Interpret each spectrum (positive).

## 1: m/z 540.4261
tall (over 20%)	340.3212 [C21H42NO2+], 341.3225, 540.4254 [C31H58NO6+ precursor], 283.2613
medium (5 to 20%)	123.1167 [C9H15+], 284.2686, 366.3363 [C23H44NO2+ loss of C8H14O4]
short (up to 5%)	342.3275, 84.0807 [C5H10N+], 102.0924, 300.2889, 538.3181
ID: C31H58NO6+; most likely C31H57NO6 as [M+H]+. No structure assigned. Class: Fatty Acyls. Confidence 0.81. It comes off at 477 s.
Ranked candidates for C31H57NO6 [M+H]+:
- CCCCCCCCCCCCCCCC(=O)OCCN1C(C)(C)CC(OC(=O)CCC(=O)O)CC1(C)C (in silico) 0.23
- not listed 0.77

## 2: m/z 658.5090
tall (over 20%)	133.0848, 177.1117 [C8H17O4+], 459.2801 [C20H43O11+ loss of C13H29N], 89.0588 [C4H9O2+]
medium (5 to 20%)	137.0933, 460.2933, 265.1659
ID: C33H72NO11+; most likely C33H68O11 as [M+NH4]+. No structure assigned. This scan alone may not settle the call. Confidence 0.85. It comes off at 485 s.
Ranked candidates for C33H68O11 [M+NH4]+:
- CCCCCCCCCCCC(C)OCCOCCOCCOCCOCCOCCOCCOCCOCCOCCO 0.11
- C13-Alcohol-10-ethoxylate, CCCCCCCCCCCCCOCCOCCOCCOCCOCCOCCOCCOCCOCCOCCO 0.09
- not listed 0.80

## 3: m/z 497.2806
tall (over 20%)	497.2805 [C28H43NaO4P+ precursor], 441.2162 [C24H35NaO4P+ loss of C4H8]
medium (5 to 20%)	442.2198
short (up to 5%)	203.0541, 364.1783, 365.1806, 385.1531 [C20H27NaO4P+ loss of C8H16]
ID: C28H43NaO4P+; most likely C28H43O4P as [M+Na]+. No structure assigned. Class: Organic phosphoric acids and derivatives. Another ion of the same compound would help confirm this. Confidence 0.84. It comes off at 496 s.

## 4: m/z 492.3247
tall (over 20%)	363.1720 [C20H28O4P+ loss of C8H19N], 307.1097 [C16H20O4P+ loss of C12H27N], 419.2355 [C24H36O4P+ loss of C4H11N], 364.1756, 251.0471 [C12H12O4P+]
medium (5 to 20%)	308.1131, 258.1857 [C17H24NO+], 420.2345, 490.3358, 441.2167, 202.1233 [C13H16NO+], 274.1746
short (up to 5%)	475.2983 [C28H44O4P+ loss of NH3], 476.2980, 256.1669, 365.1733, 381.1876, 204.1021
ID: Tentatively bis(2,4-ditert-butylphenyl) hydrogen phosphate, CC(C)(C)c1ccc(OP(=O)(O)Oc2ccc(C(C)(C)C)cc2C(C)(C)C)c(C(C)(C)C)c1 (C28H43O4P, [M+NH4]+). Class: Organic phosphoric acids and derivatives. Confidence 0.62. It comes off at 497 s.
Ranked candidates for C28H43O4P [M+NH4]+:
- bis(2,4-ditert-butylphenyl) hydrogen phosphate, CC(C)(C)c1ccc(OP(=O)(O)Oc2ccc(C(C)(C)C)cc2C(C)(C)C)c(C(C)(C)C)c1 0.62
- bis(2,6-ditert-butylphenyl) hydrogen phosphate, CC(C)(C)c1cccc(C(C)(C)C)c1OP(=O)(O)Oc1c(C(C)(C)C)cccc1C(C)(C)C 0.04
- bis(3,5-ditert-butylphenyl) hydrogen phosphate, CC(C)(C)c1cc(OP(=O)(O)Oc2cc(C(C)(C)C)cc(C(C)(C)C)c2)cc(C(C)(C)C)c1 0.03
- not listed 0.31

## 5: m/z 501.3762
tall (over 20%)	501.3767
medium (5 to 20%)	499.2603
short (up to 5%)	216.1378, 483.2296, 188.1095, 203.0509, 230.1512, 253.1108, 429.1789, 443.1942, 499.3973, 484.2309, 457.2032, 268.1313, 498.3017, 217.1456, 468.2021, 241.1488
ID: Ion formula probably C26H54NaO7+. Another ion of the same compound would help confirm this. It comes off at 512 s.

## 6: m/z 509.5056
tall (over 20%)	282.2790 [C18H36NO+], 254.2478 [C16H32NO+], 283.2832, 255.2525, 299.3060 [C18H39N2O+], 271.2744 [C16H35N2O+]
medium (5 to 20%)	281.2939 [C18H37N2+], 253.2634 [C16H33N2+], 300.3070, 310.3114 [C20H40NO+ loss of C12H25NO], 272.2789
short (up to 5%)	509.5046 [C32H65N2O2+ precursor], 95.0829, 239.0611, 256.2554, 311.3179
ID: Tentatively N-[2-(tetradecanoylamino)ethyl]hexadecanamide, CCCCCCCCCCCCCCCC(=O)NCCNC(=O)CCCCCCCCCCCCC or a related isomer (C32H64N2O2, [M+H]+). Class: Fatty Acyls. Confidence 0.50. It comes off at 670 s.
Ranked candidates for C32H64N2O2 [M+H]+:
- N-[2-(tetradecanoylamino)ethyl]hexadecanamide, CCCCCCCCCCCCCCCC(=O)NCCNC(=O)CCCCCCCCCCCCC 0.50
- not listed 0.50

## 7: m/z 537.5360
tall (over 20%)	282.2799 [C18H36NO+]
medium (5 to 20%)	283.2841, 299.3040, 281.3004, 300.3100
short (up to 5%)	537.5292 [C34H69N2O2+ precursor]
ID: Tentatively N-[2-(hexadecanoylamino)ethyl]hexadecanamide, CCCCCCCCCCCCCCCC(=O)NCCNC(=O)CCCCCCCCCCCCCCC or a related isomer (C34H68N2O2, [M+H]+). This scan alone may not settle the call. Confidence 0.60. It comes off at 718 s.
Ranked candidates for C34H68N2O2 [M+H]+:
- N-[2-(hexadecanoylamino)ethyl]hexadecanamide, CCCCCCCCCCCCCCCC(=O)NCCNC(=O)CCCCCCCCCCCCCCC 0.60
- not listed 0.40

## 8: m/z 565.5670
tall (over 20%)	310.3105 [C20H40NO+], 282.2793 [C18H36NO+], 299.3065 [C18H39N2O+], 327.3370 [C20H43N2O+], 311.3127, 283.2820
medium (5 to 20%)	281.2940 [C18H37N2+], 309.3257 [C20H41N2+], 565.5678 [C36H73N2O2+ precursor], 300.3083, 328.3426, 563.3787
short (up to 5%)	284.2889, 312.3131
ID: Tentatively N-[2-(hexadecanoylamino)ethyl]octadecanamide, CCCCCCCCCCCCCCCCCC(=O)NCCNC(=O)CCCCCCCCCCCCCCC or a related isomer (C36H72N2O2, [M+H]+). Class: Fatty Acyls. Confidence 0.54. It comes off at 786 s.
Ranked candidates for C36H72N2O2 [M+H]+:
- N-[2-(hexadecanoylamino)ethyl]octadecanamide, CCCCCCCCCCCCCCCCCC(=O)NCCNC(=O)CCCCCCCCCCCCCCC 0.54
- not listed 0.46

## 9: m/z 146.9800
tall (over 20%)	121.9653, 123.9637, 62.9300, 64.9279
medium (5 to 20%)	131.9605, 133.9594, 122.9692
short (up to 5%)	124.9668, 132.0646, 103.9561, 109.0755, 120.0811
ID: Reads as inorganic or metal-containing ion. Confidence 0.80. It comes off at 789 s.

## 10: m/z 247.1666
tall (over 20%)	124.0867 [C6H10N3+ loss of C6H9N3], 148.0871 [C8H10N3+ loss of C4H9N3]
medium (5 to 20%)	165.1139 [C8H13N4+ loss of C4H6N2], 125.0901, 107.0597 [C6H7N2+ loss of C6H12N4]
short (up to 5%)	189.1122, 83.0598, 149.0904
ID: Ion formula probably C12H19N6+. Confidence 0.74. It comes off at 790 s.

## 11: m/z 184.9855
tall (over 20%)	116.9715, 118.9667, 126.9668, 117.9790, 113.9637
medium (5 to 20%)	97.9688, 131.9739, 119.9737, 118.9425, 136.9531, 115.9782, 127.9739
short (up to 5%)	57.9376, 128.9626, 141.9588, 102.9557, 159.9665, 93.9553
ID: Reads as inorganic or metal-containing ion. Confidence 0.80. It comes off at 797 s.

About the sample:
Source given for the study: food metagenome
Mass spectrometer: maXis
Extract: ethanol
Method: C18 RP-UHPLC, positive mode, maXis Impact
Study: GFOP - Food - Plate8 normalLQ
